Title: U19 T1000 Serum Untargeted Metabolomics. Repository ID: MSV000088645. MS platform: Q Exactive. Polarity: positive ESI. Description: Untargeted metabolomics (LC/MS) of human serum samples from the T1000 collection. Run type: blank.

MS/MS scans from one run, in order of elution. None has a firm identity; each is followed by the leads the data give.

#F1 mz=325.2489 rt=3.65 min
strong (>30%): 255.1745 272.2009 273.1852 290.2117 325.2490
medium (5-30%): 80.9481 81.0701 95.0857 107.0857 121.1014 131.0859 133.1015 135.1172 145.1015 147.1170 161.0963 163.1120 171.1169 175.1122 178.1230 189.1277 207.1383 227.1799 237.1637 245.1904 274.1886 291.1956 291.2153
Mass differences fit H2O + NH3 to 290.2117. Fragments with one fitting formula: 163.1120 C11H15O+, 147.1170 C11H15+, 145.1015 C11H13+, 135.1172 C10H15+, 133.1015 C10H13+, 131.0859 C10H11+, 121.1014 C9H13+, 107.0857 C8H11+, 95.0857 C7H11+, 81.0701 C6H9+. Ranked ion formulas (unconfirmed): C18H33N2O3+, score 0.37.

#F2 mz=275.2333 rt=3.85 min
strong (>30%): 198.1494 [C11H20NO2+ (loss of C3H11NO)]
medium (5-30%): 135.1172 [C10H15+ (loss of C4H16N2O3)] 152.1435 153.1277 157.0499 180.1384 [C11H18NO+ (loss of C3H13NO2)] 199.1531 230.1754 [C12H24NO3+ (loss of C2H7N)] 231.1592
weak (<5%): 69.0702 80.9481 90.9769 95.0855 121.1015 121.9455 135.8790 170.1543 171.1386 172.1292 193.8929 225.9146 227.0911 231.1788 232.1637
Ion formula probably C14H31N2O3+.

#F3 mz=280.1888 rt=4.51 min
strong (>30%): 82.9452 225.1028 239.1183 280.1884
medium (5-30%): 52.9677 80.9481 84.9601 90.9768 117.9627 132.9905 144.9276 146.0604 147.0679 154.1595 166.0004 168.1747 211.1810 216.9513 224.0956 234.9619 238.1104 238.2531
Fragments with one fitting formula: 168.1747 C11H22N+, 154.1595 C10H20N+.

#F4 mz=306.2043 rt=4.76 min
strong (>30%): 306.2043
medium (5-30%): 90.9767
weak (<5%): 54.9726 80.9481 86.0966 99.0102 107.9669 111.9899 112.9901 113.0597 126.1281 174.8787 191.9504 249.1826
Ion formula C16H29NNaO3+; adduct and structure open. Another ion of the same compound would help confirm this.

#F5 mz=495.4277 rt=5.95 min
strong (>30%): 154.1230 [C9H16NO+] 171.1496 [C9H19N2O+]
medium (5-30%): 56.0501 [C3H6N+] 62.9149 70.1007 90.9768 90.9913 95.0856 [C7H11+] 155.1262 214.1557 [C10H20N3O2+] 272.6978 333.0302
Ion formula probably C28H55N4O3+.

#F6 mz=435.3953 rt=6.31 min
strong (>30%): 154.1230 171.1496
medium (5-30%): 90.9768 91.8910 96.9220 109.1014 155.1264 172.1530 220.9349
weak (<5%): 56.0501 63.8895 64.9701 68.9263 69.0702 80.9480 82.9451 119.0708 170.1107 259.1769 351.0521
Fragments with one fitting formula: 171.1496 C9H19N2O+, 154.1230 C9H16NO+, 109.1014 C8H13+. Ranked ion formulas (unconfirmed): C27H51N2O2+, score 0.35.

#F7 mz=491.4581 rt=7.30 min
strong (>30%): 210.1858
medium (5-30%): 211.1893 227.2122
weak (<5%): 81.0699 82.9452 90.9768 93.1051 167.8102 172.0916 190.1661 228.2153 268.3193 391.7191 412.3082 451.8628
Ranked ion formulas (unconfirmed): C31H59N2O2+, score 0.39.
